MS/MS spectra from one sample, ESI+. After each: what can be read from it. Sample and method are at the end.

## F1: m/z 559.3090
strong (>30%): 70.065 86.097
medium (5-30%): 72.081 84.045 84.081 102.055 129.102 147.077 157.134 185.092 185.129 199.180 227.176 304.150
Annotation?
Tentative composition C24H43N6O9+. Elutes at 1.4 min.
Assigned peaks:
m/z 70.065 C4H8N+
m/z 72.081 C4H10N+
m/z 84.045 C4H6NO+
m/z 84.081 C5H10N+
m/z 86.097 C5H12N+
m/z 102.055 C4H8NO2+
m/z 147.077 C5H11N2O3+
m/z 157.134 C8H17N2O+
m/z 185.092 C8H13N2O3+
m/z 185.129 C9H17N2O2+
m/z 199.180 C11H23N2O+
m/z 227.176 C12H23N2O2+

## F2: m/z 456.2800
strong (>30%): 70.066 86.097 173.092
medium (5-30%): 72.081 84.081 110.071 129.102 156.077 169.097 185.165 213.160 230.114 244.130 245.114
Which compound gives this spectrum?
Tentative composition C21H38N5O6+. Elutes at 1.4 min.
Assigned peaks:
m/z 70.066 C4H8N+
m/z 72.081 C4H10N+
m/z 84.081 C5H10N+
m/z 86.097 C5H12N+
m/z 110.071 C5H8N3+
m/z 156.077 C6H10N3O2+
m/z 169.097 C8H13N2O2+
m/z 173.092 C7H13N2O3+
m/z 185.165 C10H21N2O+
m/z 213.160 C11H21N2O2+
m/z 230.114 C9H16N3O4+
m/z 244.130 C10H18N3O4+
m/z 245.114 C10H17N2O5+

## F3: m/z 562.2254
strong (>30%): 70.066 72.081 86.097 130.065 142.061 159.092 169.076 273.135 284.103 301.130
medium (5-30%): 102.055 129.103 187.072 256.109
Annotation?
Fragments with one fitting formula: 159.092 C10H11N2+, 142.061 C5H8N3O2+, 130.065 C9H8N+, 102.055 C4H8NO2+, 86.097 C5H12N+, 72.081 C4H10N+, 70.066 C4H8N+. Often a marker: 159.092 (tryptophan immonium), 130.065 (indole methylene), 86.097 (leucine or isoleucine immonium); isomers are possible. Elutes at 1.5 min.

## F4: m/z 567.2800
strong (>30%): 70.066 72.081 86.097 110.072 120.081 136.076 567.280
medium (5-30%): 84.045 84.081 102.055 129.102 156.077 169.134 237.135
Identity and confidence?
Fragments with one fitting formula: 169.134 C9H17N2O+, 156.077 C6H10N3O2+, 136.076 C8H10NO+, 120.081 C8H10N+, 110.072 C5H8N3+, 102.055 C4H8NO2+, 86.097 C5H12N+, 84.081 C5H10N+, 84.045 C4H6NO+, 72.081 C4H10N+, 70.066 C4H8N+. Often a marker: 136.076 (tyrosine immonium), 120.081 (phenylalanine immonium), 110.072 (histidine immonium); isomers are possible. Elutes at 1.1 min.

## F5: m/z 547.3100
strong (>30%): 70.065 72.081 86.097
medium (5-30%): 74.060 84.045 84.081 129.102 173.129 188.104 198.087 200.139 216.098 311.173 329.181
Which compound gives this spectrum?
Tentative composition C28H43N4O7+. This spectrum alone may not be enough to confirm it. Elutes at 1.5 min.
Assigned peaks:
m/z 70.065 C4H8N+
m/z 72.081 C4H10N+
m/z 74.060 C3H8NO+
m/z 84.045 C4H6NO+
m/z 84.081 C5H10N+
m/z 86.097 C5H12N+
m/z 173.129 C8H17N2O2+
m/z 188.104 C7H14N3O3+
m/z 198.087 C8H12N3O3+
m/z 200.139 C9H18N3O2+
m/z 216.098 C8H14N3O4+
m/z 311.173 C14H23N4O4+
m/z 329.181 C14H25N4O5+

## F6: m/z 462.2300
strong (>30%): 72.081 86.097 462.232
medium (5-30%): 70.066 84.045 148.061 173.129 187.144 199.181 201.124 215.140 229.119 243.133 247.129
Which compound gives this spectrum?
Fragments with one fitting formula: 173.129 C8H17N2O2+, 148.061 C5H10NO4+, 86.097 C5H12N+, 84.045 C4H6NO+, 72.081 C4H10N+, 70.066 C4H8N+. Often a marker: 86.097 (leucine or isoleucine immonium), 70.066 (proline immonium); isomers are possible. Elutes at 1.5 min.

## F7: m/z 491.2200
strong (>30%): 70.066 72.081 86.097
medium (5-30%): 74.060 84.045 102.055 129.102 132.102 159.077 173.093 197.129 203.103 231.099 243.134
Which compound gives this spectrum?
Fragments with one fitting formula: 173.093 C7H13N2O3+, 159.077 C6H11N2O3+, 132.102 C6H14NO2+, 102.055 C4H8NO2+, 86.097 C5H12N+, 84.045 C4H6NO+, 74.060 C3H8NO+, 72.081 C4H10N+, 70.066 C4H8N+. Often a marker: 86.097 (leucine or isoleucine immonium), 84.045 (glutamate or glutamine fragment), 70.066 (proline immonium); isomers are possible. Candidate ion formulas, none certain: C25H35N2O6S+ 0.10. Elutes at 1.3 min.

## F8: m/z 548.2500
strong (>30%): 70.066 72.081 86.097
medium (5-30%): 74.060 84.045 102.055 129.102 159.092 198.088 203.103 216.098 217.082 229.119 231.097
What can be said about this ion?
Fragments with one fitting formula: 159.092 C10H11N2+, 102.055 C4H8NO2+, 86.097 C5H12N+, 84.045 C4H6NO+, 74.060 C3H8NO+, 72.081 C4H10N+, 70.066 C4H8N+. Often a marker: 86.097 (leucine or isoleucine immonium), 84.045 (glutamate or glutamine fragment), 70.066 (proline immonium); isomers are possible. Candidate ion formulas, none certain: C29H34N5O6+ 0.09. Elutes at 1.5 min.

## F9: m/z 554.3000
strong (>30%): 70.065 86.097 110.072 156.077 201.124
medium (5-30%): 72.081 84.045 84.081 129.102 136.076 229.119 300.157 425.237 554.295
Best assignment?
Likely formula C26H43N5O6S ([M+H]+, ion C26H44N5O6S+). Class: Polypeptides. A better scan would help confirm this. Elutes at 1.4 min.
Assigned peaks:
m/z 70.065 C4H8N+
m/z 72.081 C4H10N+
m/z 84.045 C4H6NO+
m/z 84.081 C5H10N+
m/z 86.097 C5H12N+
m/z 110.072 C5H8N3+
m/z 136.076 C8H10NO+
m/z 156.077 C6H10N3O2+
m/z 201.124 C9H17N2O3+
m/z 229.119 C10H17N2O4+
m/z 300.157 C13H22N3O5+

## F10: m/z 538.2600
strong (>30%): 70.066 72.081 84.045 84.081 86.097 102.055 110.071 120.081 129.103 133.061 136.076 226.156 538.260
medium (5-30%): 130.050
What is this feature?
Fragments with one fitting formula: 136.076 C8H10NO+, 130.050 C5H8NO3+, 120.081 C8H10N+, 110.071 C5H8N3+, 102.055 C4H8NO2+, 86.097 C5H12N+, 84.081 C5H10N+, 84.045 C4H6NO+, 72.081 C4H10N+, 70.066 C4H8N+. Often a marker: 136.076 (tyrosine immonium), 120.081 (phenylalanine immonium), 110.071 (histidine immonium); isomers are possible. Elutes at 1.0 min.

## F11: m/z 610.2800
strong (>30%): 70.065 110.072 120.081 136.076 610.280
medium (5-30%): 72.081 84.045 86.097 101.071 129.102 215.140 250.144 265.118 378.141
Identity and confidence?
Fragments with one fitting formula: 136.076 C8H10NO+, 120.081 C8H10N+, 110.072 C5H8N3+, 101.071 C4H9N2O+, 86.097 C5H12N+, 84.045 C4H6NO+, 72.081 C4H10N+, 70.065 C4H8N+. Often a marker: 136.076 (tyrosine immonium), 120.081 (phenylalanine immonium), 110.072 (histidine immonium); isomers are possible. Elutes at 1.3 min.

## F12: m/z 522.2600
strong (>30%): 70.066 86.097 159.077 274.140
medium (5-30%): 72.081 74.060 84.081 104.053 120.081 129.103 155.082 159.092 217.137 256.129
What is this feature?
Likely formula C21H39N5O8S ([M+H]+, ion C21H40N5O8S+). A better scan would help confirm this. Elutes at 1.4 min.
Assigned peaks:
m/z 70.066 C4H8N+
m/z 72.081 C4H10N+
m/z 74.060 C3H8NO+
m/z 84.081 C5H10N+
m/z 86.097 C5H12N+
m/z 104.053 C4H10NS+
m/z 120.081 C8H10N+
m/z 155.082 C7H11N2O2+
m/z 159.077 C6H11N2O3+
m/z 159.092 C10H11N2+
m/z 217.137 C10H21N2OS+
m/z 256.129 C11H18N3O4+
m/z 274.140 C11H20N3O5+

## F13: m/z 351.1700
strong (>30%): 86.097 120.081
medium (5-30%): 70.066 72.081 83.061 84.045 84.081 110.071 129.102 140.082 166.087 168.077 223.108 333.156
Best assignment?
Fragments with one fitting formula: 140.082 C6H10N3O+, 120.081 C8H10N+, 110.071 C5H8N3+, 86.097 C5H12N+, 84.081 C5H10N+, 84.045 C4H6NO+, 83.061 C4H7N2+, 72.081 C4H10N+, 70.066 C4H8N+. Often a marker: 120.081 (phenylalanine immonium), 86.097 (leucine or isoleucine immonium), 70.066 (proline immonium); isomers are possible. Candidate ion formulas, none certain: C13H27N4O5S+ 0.36. Elutes at 1.0 min.

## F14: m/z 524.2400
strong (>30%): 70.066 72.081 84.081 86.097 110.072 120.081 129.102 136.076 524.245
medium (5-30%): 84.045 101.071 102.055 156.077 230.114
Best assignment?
Fragments with one fitting formula: 156.077 C6H10N3O2+, 136.076 C8H10NO+, 120.081 C8H10N+, 110.072 C5H8N3+, 102.055 C4H8NO2+, 101.071 C4H9N2O+, 86.097 C5H12N+, 84.081 C5H10N+, 84.045 C4H6NO+, 72.081 C4H10N+, 70.066 C4H8N+. Often a marker: 136.076 (tyrosine immonium), 120.081 (phenylalanine immonium), 110.072 (histidine immonium); isomers are possible. Candidate ion formulas, none certain: C28H34N3O7+ 0.09. Elutes at 1.0 min.

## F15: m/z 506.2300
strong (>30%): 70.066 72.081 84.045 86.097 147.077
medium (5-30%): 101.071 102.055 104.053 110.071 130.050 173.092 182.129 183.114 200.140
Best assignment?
Fragments with one fitting formula: 173.092 C7H13N2O3+, 147.077 C5H11N2O3+, 130.050 C5H8NO3+, 110.071 C5H8N3+, 102.055 C4H8NO2+, 101.071 C4H9N2O+, 86.097 C5H12N+, 84.045 C4H6NO+, 72.081 C4H10N+, 70.066 C4H8N+. Often a marker: 110.071 (histidine immonium), 86.097 (leucine or isoleucine immonium), 84.045 (glutamate or glutamine fragment); isomers are possible. Elutes at 1.4 min.

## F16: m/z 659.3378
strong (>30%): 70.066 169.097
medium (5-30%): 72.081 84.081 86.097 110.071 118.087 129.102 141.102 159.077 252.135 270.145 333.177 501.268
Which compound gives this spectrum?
Likely formula C27H46N8O11 ([M+H]+, ion C27H47N8O11+). Class: Polypeptides. Elutes at 1.1 min.
Assigned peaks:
m/z 70.066 C4H8N+
m/z 72.081 C4H10N+
m/z 84.081 C5H10N+
m/z 86.097 C5H12N+
m/z 110.071 C5H8N3+
m/z 118.087 C5H12NO2+
m/z 141.102 C7H13N2O+
m/z 159.077 C6H11N2O3+
m/z 169.097 C8H13N2O2+
m/z 252.135 C12H18N3O3+
m/z 270.145 C12H20N3O4+
m/z 333.177 C13H25N4O6+

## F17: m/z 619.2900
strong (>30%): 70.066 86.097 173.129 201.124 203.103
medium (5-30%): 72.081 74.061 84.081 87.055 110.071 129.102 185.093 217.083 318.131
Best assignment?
Tentative composition C25H43N6O12+. Elutes at 1.3 min.
Assigned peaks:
m/z 70.066 C4H8N+
m/z 72.081 C4H10N+
m/z 74.061 C3H8NO+
m/z 84.081 C5H10N+
m/z 86.097 C5H12N+
m/z 87.055 C3H7N2O+
m/z 110.071 C5H8N3+
m/z 173.129 C8H17N2O2+
m/z 185.093 C8H13N2O3+
m/z 201.124 C9H17N2O3+
m/z 203.103 C8H15N2O4+

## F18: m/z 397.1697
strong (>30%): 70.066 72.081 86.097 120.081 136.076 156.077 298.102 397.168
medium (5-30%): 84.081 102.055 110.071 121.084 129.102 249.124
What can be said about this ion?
Tentative composition C15H26N4NaO7+. This ion alone may not settle the call. Elutes at 1.1 min.
Assigned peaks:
m/z 70.066 C4H8N+
m/z 72.081 C4H10N+
m/z 84.081 C5H10N+
m/z 86.097 C5H12N+
m/z 102.055 C4H8NO2+
m/z 110.071 C5H8N3+
m/z 120.081 C8H10N+
m/z 136.076 C8H10NO+
m/z 156.077 C6H10N3O2+
m/z 249.124 C13H17N2O3+ loss of C2H9N2NaO4
m/z 298.102 C10H17N3NaO6+ loss of C5H9NO
m/z 397.168 C15H26N4NaO7+ (precursor)

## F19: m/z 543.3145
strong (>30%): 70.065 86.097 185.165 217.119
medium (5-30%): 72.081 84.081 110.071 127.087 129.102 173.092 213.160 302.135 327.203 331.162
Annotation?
Likely formula C24H42N6O8 ([M+H]+, ion C24H43N6O8+). A better scan would help confirm this. Elutes at 1.4 min.
Assigned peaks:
m/z 70.065 C4H8N+
m/z 72.081 C4H10N+
m/z 84.081 C5H10N+
m/z 86.097 C5H12N+
m/z 110.071 C5H8N3+
m/z 127.087 C6H11N2O+
m/z 173.092 C7H13N2O3+
m/z 185.165 C10H21N2O+
m/z 213.160 C11H21N2O2+
m/z 302.135 C12H20N3O6+
m/z 327.203 C15H27N4O4+
m/z 331.162 C13H23N4O6+
Chance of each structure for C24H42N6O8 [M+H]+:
CCC(C)C(NC(=O)C(NC(=O)C1CCCN1)C(C)C)C(=O)NC(CO)C(=O)NC(CCC(N)=O)C(=O)O (in silico), p=12%
something else, p=88%

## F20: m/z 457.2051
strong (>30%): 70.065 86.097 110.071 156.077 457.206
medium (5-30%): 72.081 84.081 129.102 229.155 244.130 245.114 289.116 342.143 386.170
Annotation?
Likely formula C21H30N4O6 ([M+Na]+, ion C21H30N4NaO6+). Class: Polypeptides. Elutes at 1.2 min.
Assigned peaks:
m/z 70.065 C4H8N+
m/z 72.081 C4H10N+
m/z 84.081 C5H10N+
m/z 86.097 C5H12N+
m/z 110.071 C5H8N3+
m/z 156.077 C6H10N3O2+
m/z 229.155 C11H21N2O3+
m/z 244.130 C10H18N3O4+
m/z 245.114 C10H17N2O5+
m/z 289.116 C13H18N2NaO4+ loss of C8H12N2O2
m/z 342.143 C16H21N3NaO4+ loss of C5H9NO2
m/z 386.170 C18H25N3NaO5+ loss of C3H5NO
m/z 457.206 C21H30N4NaO6+ (precursor)
Chance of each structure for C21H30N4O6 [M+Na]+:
CC(NC(=O)C1CCCN1C(=O)C(NC(=O)C(N)Cc1ccccc1)C(C)O)C(=O)O (in silico), p=8%
CC(NC(=O)C1CCCN1C(=O)C(Cc1ccccc1)NC(=O)C(N)C(C)O)C(=O)O (in silico), p=5%
something else, p=87%

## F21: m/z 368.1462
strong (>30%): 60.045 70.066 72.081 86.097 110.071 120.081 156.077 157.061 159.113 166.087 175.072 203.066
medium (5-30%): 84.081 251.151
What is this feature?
Tentatively Ser-Asp-Phe, NC(CO)C(=O)NC(CC(=O)O)C(=O)NC(Cc1ccccc1)C(=O)O or a related isomer (C16H21N3O7, [M+H]+). Class: Polypeptides. Elutes at 1.0 min.
Assigned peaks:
m/z 60.045 C2H6NO+
m/z 70.066 C4H8N+
m/z 72.081 C4H10N+
m/z 84.081 C5H10N+
m/z 86.097 C5H12N+
m/z 110.071 C5H8N3+
m/z 120.081 C8H10N+
m/z 156.077 C6H10N3O2+
m/z 157.061 C6H9N2O3+
m/z 159.113 C7H15N2O2+
m/z 166.087 C9H12NO2+
m/z 175.072 C6H11N2O4+ loss of C10H11NO3
m/z 203.066 C7H11N2O5+ loss of C9H11NO2
m/z 251.151 C14H21NO3+•
Chance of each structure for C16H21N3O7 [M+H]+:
Ser-Asp-Phe, NC(CO)C(=O)NC(CC(=O)O)C(=O)NC(Cc1ccccc1)C(=O)O, p=35%
something else, p=65%

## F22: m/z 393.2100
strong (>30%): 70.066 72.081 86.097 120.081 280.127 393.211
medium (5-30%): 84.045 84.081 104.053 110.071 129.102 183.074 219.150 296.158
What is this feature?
Tentative composition C17H30N4NaO5+. This ion alone may not settle the call. Elutes at 1.4 min.
Assigned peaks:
m/z 70.066 C4H8N+
m/z 72.081 C4H10N+
m/z 84.045 C4H6NO+
m/z 84.081 C5H10N+
m/z 86.097 C5H12N+
m/z 110.071 C5H8N3+
m/z 120.081 C8H10N+
m/z 183.074 C6H12N2NaO3+
m/z 219.150 C13H19N2O+ loss of C4H11N2NaO4
m/z 280.127 C11H19N3NaO4+ loss of C6H11NO
m/z 296.158 C12H23N3NaO4+ loss of C5H7NO
m/z 393.211 C17H30N4NaO5+ (precursor)

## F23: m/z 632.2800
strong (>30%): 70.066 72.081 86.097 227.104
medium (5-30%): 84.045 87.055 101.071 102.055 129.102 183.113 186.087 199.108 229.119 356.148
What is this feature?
Fragments with one fitting formula: 102.055 C4H8NO2+, 101.071 C4H9N2O+, 87.055 C3H7N2O+, 86.097 C5H12N+, 84.045 C4H6NO+, 72.081 C4H10N+, 70.066 C4H8N+. Often a marker: 86.097 (leucine or isoleucine immonium), 70.066 (proline immonium); isomers are possible. Elutes at 1.3 min.

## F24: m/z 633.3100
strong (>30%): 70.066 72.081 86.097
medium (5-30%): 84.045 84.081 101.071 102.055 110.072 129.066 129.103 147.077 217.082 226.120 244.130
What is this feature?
Fragments with one fitting formula: 147.077 C5H11N2O3+, 129.066 C5H9N2O2+, 110.072 C5H8N3+, 102.055 C4H8NO2+, 101.071 C4H9N2O+, 86.097 C5H12N+, 84.081 C5H10N+, 84.045 C4H6NO+, 72.081 C4H10N+, 70.066 C4H8N+. Often a marker: 86.097 (leucine or isoleucine immonium), 84.045 (glutamate or glutamine fragment), 70.066 (proline immonium); isomers are possible. Elutes at 1.2 min.

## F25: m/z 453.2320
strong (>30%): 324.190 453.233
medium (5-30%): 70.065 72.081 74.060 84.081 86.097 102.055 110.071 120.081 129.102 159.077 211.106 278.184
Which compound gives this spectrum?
Tentative composition C19H34N4NaO7+. This ion alone may not settle the call. Elutes at 1.4 min.
Assigned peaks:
m/z 70.065 C4H8N+
m/z 72.081 C4H10N+
m/z 74.060 C3H8NO+
m/z 84.081 C5H10N+
m/z 86.097 C5H12N+
m/z 102.055 C4H8NO2+
m/z 110.071 C5H8N3+
m/z 120.081 C8H10N+
m/z 159.077 C6H11N2O3+
m/z 211.106 C8H16N2NaO3+
m/z 278.184 C13H25N3NaO2+ loss of C6H9NO5
m/z 324.190 C14H27N3NaO4+ loss of C5H7NO3
m/z 453.233 C19H34N4NaO7+ (precursor)

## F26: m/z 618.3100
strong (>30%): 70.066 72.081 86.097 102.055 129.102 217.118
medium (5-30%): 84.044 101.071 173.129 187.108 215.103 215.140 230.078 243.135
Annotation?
Fragments with one fitting formula: 173.129 C8H17N2O2+, 102.055 C4H8NO2+, 101.071 C4H9N2O+, 86.097 C5H12N+, 84.044 C4H6NO+, 72.081 C4H10N+, 70.066 C4H8N+. Often a marker: 86.097 (leucine or isoleucine immonium), 84.044 (glutamate or glutamine fragment), 70.066 (proline immonium); isomers are possible. Elutes at 1.4 min.

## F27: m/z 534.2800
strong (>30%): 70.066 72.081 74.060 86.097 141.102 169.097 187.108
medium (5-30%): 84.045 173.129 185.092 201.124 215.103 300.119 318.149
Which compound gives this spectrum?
Fragments with one fitting formula: 173.129 C8H17N2O2+, 169.097 C8H13N2O2+, 141.102 C7H13N2O+, 86.097 C5H12N+, 84.045 C4H6NO+, 74.060 C3H8NO+, 72.081 C4H10N+, 70.066 C4H8N+. Often a marker: 86.097 (leucine or isoleucine immonium), 84.045 (glutamate or glutamine fragment), 70.066 (proline immonium); isomers are possible. Candidate ion formulas, none certain: C27H40N3O8+ 0.10. Elutes at 1.5 min.

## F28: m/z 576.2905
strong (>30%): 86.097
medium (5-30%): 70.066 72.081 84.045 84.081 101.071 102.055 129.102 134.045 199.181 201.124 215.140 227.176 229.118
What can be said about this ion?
Tentative composition C24H42N5O11+. Elutes at 1.1 min.
Assigned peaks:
m/z 70.066 C4H8N+
m/z 72.081 C4H10N+
m/z 84.045 C4H6NO+
m/z 84.081 C5H10N+
m/z 86.097 C5H12N+
m/z 101.071 C4H9N2O+
m/z 102.055 C4H8NO2+
m/z 134.045 C4H8NO4+
m/z 199.181 C11H23N2O+
m/z 201.124 C9H17N2O3+
m/z 215.140 C10H19N2O3+
m/z 227.176 C12H23N2O2+

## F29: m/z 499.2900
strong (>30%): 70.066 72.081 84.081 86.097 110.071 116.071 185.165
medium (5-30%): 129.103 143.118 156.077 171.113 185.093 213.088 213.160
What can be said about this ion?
Fragments with one fitting formula: 171.113 C8H15N2O2+, 156.077 C6H10N3O2+, 143.118 C7H15N2O+, 116.071 C5H10NO2+, 110.071 C5H8N3+, 86.097 C5H12N+, 84.081 C5H10N+, 72.081 C4H10N+, 70.066 C4H8N+. Often a marker: 110.071 (histidine immonium), 86.097 (leucine or isoleucine immonium), 84.081 (lysine or pipecolate immonium); isomers are possible. Elutes at 1.5 min.

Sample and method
Species: Mus musculus
Acquired on: Q Exactive
Preparation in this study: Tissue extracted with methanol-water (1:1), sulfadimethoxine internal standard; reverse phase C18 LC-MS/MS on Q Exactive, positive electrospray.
Material: duodenum
Extract: methanol-water (1:1)
Method: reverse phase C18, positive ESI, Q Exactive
Data set: ABX 3D Mouse Plates 1-16
Accession: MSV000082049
